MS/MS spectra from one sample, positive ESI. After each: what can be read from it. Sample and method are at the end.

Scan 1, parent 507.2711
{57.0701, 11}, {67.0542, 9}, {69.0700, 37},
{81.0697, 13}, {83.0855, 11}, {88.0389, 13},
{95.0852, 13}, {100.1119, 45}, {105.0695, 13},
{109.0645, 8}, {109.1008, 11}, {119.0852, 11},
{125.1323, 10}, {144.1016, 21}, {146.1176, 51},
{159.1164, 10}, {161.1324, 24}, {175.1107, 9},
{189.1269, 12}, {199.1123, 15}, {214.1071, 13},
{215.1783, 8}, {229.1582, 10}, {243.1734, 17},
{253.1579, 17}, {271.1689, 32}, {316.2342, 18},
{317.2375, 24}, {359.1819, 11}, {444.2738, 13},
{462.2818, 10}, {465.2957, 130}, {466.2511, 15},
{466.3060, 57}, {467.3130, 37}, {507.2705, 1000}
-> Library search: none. Formula: undetermined. By mass alone: 161.1324 C12H17+, 159.1164 C12H15+, 146.1176 C7H16NO2+, 144.1016 C7H14NO2+, 125.1323 C9H17+, 119.0852 C9H11+, 109.1008 C8H13+, 109.0645 C7H9O+, 105.0695 C8H9+, 100.1119 C6H14N+, 95.0852 C7H11+, 88.0389 C3H6NO2+, 83.0855 C6H11+, 81.0697 C6H9+, 69.0700 C5H9+, 67.0542 C5H7+, 57.0701 C4H9+. RT 454 s.

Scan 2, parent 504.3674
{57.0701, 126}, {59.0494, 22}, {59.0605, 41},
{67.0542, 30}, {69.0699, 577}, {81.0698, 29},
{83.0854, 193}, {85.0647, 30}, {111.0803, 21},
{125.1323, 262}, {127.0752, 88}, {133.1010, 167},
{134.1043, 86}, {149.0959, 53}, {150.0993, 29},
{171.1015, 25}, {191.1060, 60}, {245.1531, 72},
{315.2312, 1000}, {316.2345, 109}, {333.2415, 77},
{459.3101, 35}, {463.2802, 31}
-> Likely formula C30H46O5 ([M+NH4]+, ion C30H50NO5+). (p = 0.84). RT 455 s.
Assigned peaks: 57.0701 C4H9+; 69.0699 C5H9+; 83.0854 C6H11+; 125.1323 C9H17+; 127.0752 C7H11O2+; 133.1010 C10H13+; 149.0959 C10H13O+; 191.1060 C12H15O2+; 245.1531 C16H21O2+; 315.2312 C21H31O2+; 333.2415 C21H33O3+

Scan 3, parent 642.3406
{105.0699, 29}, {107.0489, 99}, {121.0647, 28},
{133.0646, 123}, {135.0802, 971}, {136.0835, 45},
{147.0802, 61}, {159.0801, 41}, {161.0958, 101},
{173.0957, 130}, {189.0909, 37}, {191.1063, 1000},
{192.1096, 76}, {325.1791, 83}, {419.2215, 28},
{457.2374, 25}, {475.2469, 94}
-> [M+NH4]+ of C39H44O7, probably CC(C)(c1ccc(OCC(O)COc2ccc(C(C)(C)c3ccc(OCC4CO4)cc3)cc2)cc1)c1ccc(OCC2CO2)cc1. (p = 0.70). RT 455 s.
Possible structures for C39H44O7 [M+NH4]+ (probability): CC(C)(c1ccc(OCC(O)COc2ccc(C(C)(C)c3ccc(OCC4CO4)cc3)cc2)cc1)c1ccc(OCC2CO2)cc1, p=70%; not listed, p=30%
Assigned peaks: 107.0489 C7H7O+; 133.0646 C9H9O+; 135.0802 C9H11O+; 147.0802 C10H11O+; 159.0801 C11H11O+; 161.0958 C11H13O+; 173.0957 C12H13O+; 191.1063 C12H15O2+; 325.1791 C21H25O3+; 475.2469 C30H35O5+

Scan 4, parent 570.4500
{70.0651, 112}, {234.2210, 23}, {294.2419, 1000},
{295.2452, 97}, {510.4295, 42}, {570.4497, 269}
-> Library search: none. Ranked ion formulas (unconfirmed): C36H60NO4+ 0.87. If C36H60NO4+: fragments: 510.4295 C34H56NO2+, 294.2419 C18H32NO2+. RT 457 s.

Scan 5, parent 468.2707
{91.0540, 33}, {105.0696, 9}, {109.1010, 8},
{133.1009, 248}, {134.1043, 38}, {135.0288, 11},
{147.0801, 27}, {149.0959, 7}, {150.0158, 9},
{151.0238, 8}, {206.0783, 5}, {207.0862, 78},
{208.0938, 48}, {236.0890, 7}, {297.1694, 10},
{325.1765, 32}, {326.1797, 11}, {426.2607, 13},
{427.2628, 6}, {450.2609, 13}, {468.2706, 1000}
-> Likely formula C26H39NO5 ([M+Na]+, ion C26H39NNaO5+). A better scan would help confirm this. (p = 0.74). RT 457 s.
Assigned peaks: 91.0540 C7H7+; 133.1009 C10H13+; 135.0288 C4H7O5+; 147.0801 C10H11O+; 208.0938 C9H15NNaO3+; 325.1765 C19H26NaO3+; 426.2607 C24H37NNaO4+ loss of C2H2O; 450.2609 C26H37NNaO4+ loss of H2O; 468.2706 precursor

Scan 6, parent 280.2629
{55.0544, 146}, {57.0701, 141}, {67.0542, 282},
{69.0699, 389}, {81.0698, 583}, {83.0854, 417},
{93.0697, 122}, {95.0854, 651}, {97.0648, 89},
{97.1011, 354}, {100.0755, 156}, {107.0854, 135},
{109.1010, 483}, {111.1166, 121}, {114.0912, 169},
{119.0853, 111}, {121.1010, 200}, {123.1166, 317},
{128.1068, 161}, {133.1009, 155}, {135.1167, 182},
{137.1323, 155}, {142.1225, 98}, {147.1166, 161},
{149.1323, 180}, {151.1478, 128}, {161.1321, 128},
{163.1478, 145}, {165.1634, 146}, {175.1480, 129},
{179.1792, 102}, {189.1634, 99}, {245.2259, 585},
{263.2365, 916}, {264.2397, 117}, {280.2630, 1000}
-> Tentatively the lipid FA 18:2 amide (C18H33NO, [M+H]+). (p = 0.66). RT 459 s.
Assigned peaks: 55.0544 C4H7+; 57.0701 C4H9+; 67.0542 C5H7+; 69.0699 C5H9+; 81.0698 C6H9+; 83.0854 C6H11+; 93.0697 C7H9+; 95.0854 C7H11+; 97.0648 C6H9O+; 97.1011 C7H13+; 100.0755 C5H10NO+; 107.0854 C8H11+; 109.1010 C8H13+; 111.1166 C8H15+; 114.0912 C6H12NO+; 119.0853 C9H11+; 123.1166 C9H15+; 128.1068 C7H14NO+; 133.1009 C10H13+; 135.1167 C10H15+; 137.1323 C10H17+; 142.1225 C8H16NO+; 147.1166 C11H15+; 149.1323 C11H17+; 151.1478 C11H19+; 163.1478 C12H19+; 165.1634 C12H21+; 179.1792 C13H23+; 245.2259 C18H29+ loss of H2O + NH3; 263.2365 C18H31O+ loss of NH3; 280.2630 precursor

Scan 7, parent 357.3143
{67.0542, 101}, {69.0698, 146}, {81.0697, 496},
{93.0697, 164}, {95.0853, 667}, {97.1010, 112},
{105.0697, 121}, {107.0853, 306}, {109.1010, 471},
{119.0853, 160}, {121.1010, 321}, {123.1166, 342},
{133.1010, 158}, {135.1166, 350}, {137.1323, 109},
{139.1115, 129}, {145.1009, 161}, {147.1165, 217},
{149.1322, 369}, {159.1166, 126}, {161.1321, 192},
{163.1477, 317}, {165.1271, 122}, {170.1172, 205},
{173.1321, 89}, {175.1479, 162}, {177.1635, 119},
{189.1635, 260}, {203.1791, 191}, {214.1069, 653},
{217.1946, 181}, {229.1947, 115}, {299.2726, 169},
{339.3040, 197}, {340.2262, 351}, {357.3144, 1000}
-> Likely formula C25H40O ([M+H]+, ion C25H41O+). (p = 0.74). RT 459 s.
Assigned peaks: 67.0542 C5H7+; 69.0698 C5H9+; 81.0697 C6H9+; 93.0697 C7H9+; 95.0853 C7H11+; 97.1010 C7H13+; 105.0697 C8H9+; 107.0853 C8H11+; 109.1010 C8H13+; 119.0853 C9H11+; 123.1166 C9H15+; 133.1010 C10H13+; 135.1166 C10H15+; 137.1323 C10H17+; 139.1115 C9H15O+; 145.1009 C11H13+; 147.1165 C11H15+; 149.1322 C11H17+; 159.1166 C12H15+; 161.1321 C12H17+; 163.1477 C12H19+; 165.1271 C11H17O+; 173.1321 C13H17+; 175.1479 C13H19+; 177.1635 C13H21+; 189.1635 C14H21+; 203.1791 C15H23+; 217.1946 C16H25+; 229.1947 C17H25+; 299.2726 C22H35+ loss of C3H6O; 339.3040 C25H39+ loss of H2O; 357.3144 precursor

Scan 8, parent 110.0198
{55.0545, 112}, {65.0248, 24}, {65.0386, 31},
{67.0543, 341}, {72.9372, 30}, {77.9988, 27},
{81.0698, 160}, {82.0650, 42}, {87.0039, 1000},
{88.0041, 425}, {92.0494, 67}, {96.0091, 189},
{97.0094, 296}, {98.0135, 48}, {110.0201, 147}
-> Reads as magnesium adduct ion (MgC2H4N3O+). A better scan would help confirm this. (p = 0.89). RT 459 s.

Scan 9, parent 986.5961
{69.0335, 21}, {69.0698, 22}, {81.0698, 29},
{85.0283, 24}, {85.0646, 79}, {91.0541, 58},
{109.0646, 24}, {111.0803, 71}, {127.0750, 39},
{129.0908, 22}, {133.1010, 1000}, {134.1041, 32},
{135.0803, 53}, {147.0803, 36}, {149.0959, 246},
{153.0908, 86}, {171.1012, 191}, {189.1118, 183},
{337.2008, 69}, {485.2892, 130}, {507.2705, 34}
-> [2M+NH4]+ of C29H40O6, probably CCCc1ccc(C2OC(C(O)CO)C3OC(c4ccc(CCC)cc4)OC(CCC)C3O2)cc1. Another ion of the same compound would help confirm this. (p = 0.75). RT 460 s.
Assigned peaks: 85.0646 C5H9O+; 91.0541 C7H7+ benzyl/tropylium; 111.0803 C7H11O+; 133.1010 C10H13+; 135.0803 C9H11O+; 149.0959 C10H13O+; 153.0908 C9H13O2+; 171.1012 C9H15O3+; 189.1118 C9H17O4+; 337.2008 C19H29O5+; 485.2892 C29H41O6+

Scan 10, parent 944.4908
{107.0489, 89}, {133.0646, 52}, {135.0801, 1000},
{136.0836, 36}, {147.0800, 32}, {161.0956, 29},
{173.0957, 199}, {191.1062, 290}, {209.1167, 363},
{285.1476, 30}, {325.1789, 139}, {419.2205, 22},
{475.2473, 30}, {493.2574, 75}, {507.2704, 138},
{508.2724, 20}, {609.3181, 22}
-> Likely formula C57H66O11 ([M+NH4]+, ion C57H70NO11+). (p = 0.85). RT 460 s.
Possible structures for C57H66O11 [M+NH4]+ (probability): CC(C)(c1ccc(OCC(O)CO)cc1)c1ccc(OCC(O)COc2ccc(C(C)(C)c3ccc(OCC(O)COc4ccc(C(C)(C)c5ccc(OCC6CO6)cc5)cc4)cc3)cc2)cc1 (in silico), p=16%; not listed, p=84%
Assigned peaks: 107.0489 C7H7O+; 133.0646 C9H9O+; 135.0801 C9H11O+; 173.0957 C12H13O+; 191.1062 C12H15O2+; 209.1167 C12H17O3+; 325.1789 C21H25O3+; 493.2574 C30H37O6+

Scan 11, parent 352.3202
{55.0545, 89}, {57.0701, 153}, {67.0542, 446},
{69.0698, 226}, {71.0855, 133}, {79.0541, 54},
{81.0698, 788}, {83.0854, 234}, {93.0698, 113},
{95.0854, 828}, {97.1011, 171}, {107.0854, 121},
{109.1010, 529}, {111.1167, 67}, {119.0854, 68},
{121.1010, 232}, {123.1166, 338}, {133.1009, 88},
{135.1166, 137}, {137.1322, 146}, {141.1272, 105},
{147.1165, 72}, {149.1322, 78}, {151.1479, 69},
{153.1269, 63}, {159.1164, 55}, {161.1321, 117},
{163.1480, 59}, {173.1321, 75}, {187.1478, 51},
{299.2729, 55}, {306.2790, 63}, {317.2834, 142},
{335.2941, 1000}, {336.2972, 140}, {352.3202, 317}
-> Tentatively the lipid FA 22:3 (C22H38O2, [M+NH4]+). (p = 0.54). RT 462 s.
Assigned peaks: 55.0545 C4H7+; 57.0701 C4H9+; 67.0542 C5H7+; 69.0698 C5H9+; 71.0855 C5H11+; 79.0541 C6H7+; 81.0698 C6H9+; 83.0854 C6H11+; 93.0698 C7H9+; 95.0854 C7H11+; 97.1011 C7H13+; 107.0854 C8H11+; 109.1010 C8H13+; 111.1167 C8H15+; 119.0854 C9H11+; 123.1166 C9H15+; 133.1009 C10H13+; 135.1166 C10H15+; 137.1322 C10H17+; 141.1272 C9H17O+; 147.1165 C11H15+; 149.1322 C11H17+; 151.1479 C11H19+; 153.1269 C10H17O+; 159.1164 C12H15+; 161.1321 C12H17+; 163.1480 C12H19+; 173.1321 C13H17+; 187.1478 C14H19+; 299.2729 C22H35+ loss of 2 H2O + NH3; 306.2790 C20H36NO+ loss of C2H6O; 317.2834 C22H37O+ loss of H2O + NH3; 335.2941 C22H39O2+ loss of NH3; 352.3202 precursor

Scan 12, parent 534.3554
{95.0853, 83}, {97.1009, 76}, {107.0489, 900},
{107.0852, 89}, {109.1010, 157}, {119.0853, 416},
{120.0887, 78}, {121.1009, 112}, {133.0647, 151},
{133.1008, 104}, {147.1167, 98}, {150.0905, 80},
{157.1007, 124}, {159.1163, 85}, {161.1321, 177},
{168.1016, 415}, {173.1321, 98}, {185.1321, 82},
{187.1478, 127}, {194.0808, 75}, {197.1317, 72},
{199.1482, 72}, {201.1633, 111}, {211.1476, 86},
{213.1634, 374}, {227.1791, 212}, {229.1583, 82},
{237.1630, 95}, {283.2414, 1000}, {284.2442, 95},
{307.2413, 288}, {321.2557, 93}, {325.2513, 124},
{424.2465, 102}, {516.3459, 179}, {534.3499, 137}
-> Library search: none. Ranked ion formulas (unconfirmed): C27H53NO7P+ 0.56; C34H48NO4+ 0.42. The first would be C27H52NO7P as [M+H]+. If C27H53NO7P+: fragment formulas: 424.2465 C19H39NO7P+, 321.2557 C17H38O3P+, 283.2414 C21H31+, 237.1630 C18H21+, 229.1583 C16H21O+, 227.1791 C17H23+, 213.1634 C16H21+, 211.1476 C16H19+, 201.1633 C15H21+, 199.1482 C15H19+, 197.1317 C15H17+, 194.0808 C10H12NO3+, 187.1478 C14H19+, 185.1321 C14H17+, 173.1321 C13H17+, 168.1016 C9H14NO2+, 161.1321 C12H17+, 159.1163 C12H15+, 157.1007 C12H13+, 150.0905 C9H12NO+, 147.1167 C11H15+, 133.1008 C10H13+, 133.0647 C9H9O+, 119.0853 C9H11+, 109.1010 C8H13+, 107.0852 C8H11+, 107.0489 C7H7O+, 97.1009 C7H13+, 95.0853 C7H11+. Losses from the precursor: H2O to 516.3459. RT 463 s.

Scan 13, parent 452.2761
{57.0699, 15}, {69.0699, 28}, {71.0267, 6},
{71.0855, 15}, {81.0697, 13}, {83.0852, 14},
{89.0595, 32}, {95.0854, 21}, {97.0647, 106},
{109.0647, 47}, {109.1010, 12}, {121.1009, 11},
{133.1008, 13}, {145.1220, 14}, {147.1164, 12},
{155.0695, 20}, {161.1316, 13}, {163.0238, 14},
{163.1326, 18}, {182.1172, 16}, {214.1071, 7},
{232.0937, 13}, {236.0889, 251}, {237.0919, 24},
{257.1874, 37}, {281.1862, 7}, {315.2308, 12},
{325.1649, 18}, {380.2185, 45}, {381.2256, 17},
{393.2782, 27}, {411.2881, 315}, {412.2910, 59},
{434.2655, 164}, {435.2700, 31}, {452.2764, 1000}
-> Likely formula C26H39NO4 ([M+Na]+, ion C26H39NNaO4+). (p = 0.97). RT 465 s.
Assigned peaks: 57.0699 C4H9+; 69.0699 C5H9+; 71.0855 C5H11+; 81.0697 C6H9+; 83.0852 C6H11+; 95.0854 C7H11+; 97.0647 C6H9O+; 109.0647 C7H9O+; 133.1008 C10H13+; 145.1220 C8H17O2+; 155.0695 C8H11O3+; 161.1316 C12H17+; 163.1326 C8H19O3+; 182.1172 C10H16NO2+; 232.0937 C11H15NNaO3+; 236.0889 C10H15NNaO4+; 257.1874 C16H26NaO+; 380.2185 C22H31NNaO3+ loss of C4H8O; 434.2655 C26H37NNaO3+ loss of H2O; 452.2764 precursor

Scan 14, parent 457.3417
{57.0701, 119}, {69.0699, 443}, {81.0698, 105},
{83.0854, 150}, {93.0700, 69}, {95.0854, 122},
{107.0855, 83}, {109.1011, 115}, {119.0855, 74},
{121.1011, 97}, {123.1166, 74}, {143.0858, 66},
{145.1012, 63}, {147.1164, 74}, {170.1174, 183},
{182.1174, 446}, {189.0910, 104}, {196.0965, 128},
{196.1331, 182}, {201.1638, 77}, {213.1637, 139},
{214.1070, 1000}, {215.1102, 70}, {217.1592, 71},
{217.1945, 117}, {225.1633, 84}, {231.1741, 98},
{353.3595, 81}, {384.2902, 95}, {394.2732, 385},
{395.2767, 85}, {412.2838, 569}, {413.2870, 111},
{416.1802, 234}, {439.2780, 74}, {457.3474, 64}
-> Likely formula C28H41NO3 ([M+NH4]+, ion C28H45N2O3+). A better scan would help confirm this. (p = 0.74). RT 466 s.
Assigned peaks: 57.0701 C4H9+; 69.0699 C5H9+; 81.0698 C6H9+; 83.0854 C6H11+; 93.0700 C7H9+; 95.0854 C7H11+; 107.0855 C8H11+; 109.1011 C8H13+; 119.0855 C9H11+; 123.1166 C9H15+; 143.0858 C11H11+; 145.1012 C11H13+; 147.1164 C11H15+; 170.1174 C9H16NO2+; 182.1174 C10H16NO2+; 189.0910 C12H13O2+; 196.0965 C10H14NO3+; 196.1331 C11H18NO2+; 201.1638 C15H21+; 213.1637 C16H21+; 217.1592 C15H21O+; 217.1945 C16H25+; 225.1633 C17H21+; 231.1741 C16H23O+; 384.2902 C25H38NO2+ loss of C3H7NO; 394.2732 C26H36NO2+ loss of C2H9NO; 412.2838 C26H38NO3+ loss of C2H7N

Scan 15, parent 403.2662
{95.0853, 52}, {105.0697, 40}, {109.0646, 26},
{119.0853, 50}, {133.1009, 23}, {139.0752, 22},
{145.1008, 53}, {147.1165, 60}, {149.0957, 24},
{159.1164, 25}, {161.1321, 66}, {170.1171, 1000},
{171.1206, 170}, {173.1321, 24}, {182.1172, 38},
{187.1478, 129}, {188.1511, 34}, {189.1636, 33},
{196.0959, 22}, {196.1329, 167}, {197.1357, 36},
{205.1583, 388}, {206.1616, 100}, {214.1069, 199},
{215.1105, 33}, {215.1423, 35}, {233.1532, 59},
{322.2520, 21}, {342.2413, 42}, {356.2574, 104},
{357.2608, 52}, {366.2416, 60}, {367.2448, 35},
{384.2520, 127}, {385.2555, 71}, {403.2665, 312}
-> Tentative composition C24H36NO4+. What was isolated is the M+1 isotope of that ion. (p = 0.51). RT 466 s.

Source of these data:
Sample origin: Alternaria
Instrument: Q Exactive
Study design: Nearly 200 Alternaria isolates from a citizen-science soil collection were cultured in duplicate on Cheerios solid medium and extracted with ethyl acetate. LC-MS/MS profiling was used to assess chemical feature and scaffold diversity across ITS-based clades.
Extract: ethyl acetate
Time: 3 weeks
Material: fungal culture extract
Method: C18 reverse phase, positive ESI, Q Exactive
Dataset: Chemical and Genetic Fungal Diversity
